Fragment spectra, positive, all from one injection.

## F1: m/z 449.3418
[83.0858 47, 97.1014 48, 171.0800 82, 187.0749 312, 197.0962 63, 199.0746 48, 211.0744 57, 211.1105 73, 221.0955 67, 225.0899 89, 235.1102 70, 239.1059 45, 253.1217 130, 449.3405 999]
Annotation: Small ions: 97.1014 C7H13+, 83.0858 C6H11+. Observed at 18.2 min.

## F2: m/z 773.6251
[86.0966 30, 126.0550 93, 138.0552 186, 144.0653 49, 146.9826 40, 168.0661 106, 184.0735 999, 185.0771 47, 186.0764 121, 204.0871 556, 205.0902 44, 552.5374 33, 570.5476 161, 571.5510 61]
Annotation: Neutral losses: C8H13NO5 to 570.5476. Small ions: 168.0661 C8H10NO3+. Observed at 18.3 min.

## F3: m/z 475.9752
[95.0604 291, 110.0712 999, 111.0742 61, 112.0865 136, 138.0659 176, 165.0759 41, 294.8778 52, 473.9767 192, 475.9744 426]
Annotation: Small ions: 138.0659 C6H8N3O+, 112.0865 C5H10N3+, 110.0712 C5H8N3+, 95.0604 C5H7N2+. Often a marker: 110.0712 (histidine immonium); isomers are possible. Observed at 18.2 min.

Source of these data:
Source: Verongula (sponge)
Sample: material: frozen sponge tissue; extract: dichloromethane-methanol (1:1); method: C18 reversed phase, positive ESI, Bruker ImpactII Qq-TOF; setting: Florida Keys
Data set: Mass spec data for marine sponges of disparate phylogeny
Tags: Marine sponge, Natural products
MassIVE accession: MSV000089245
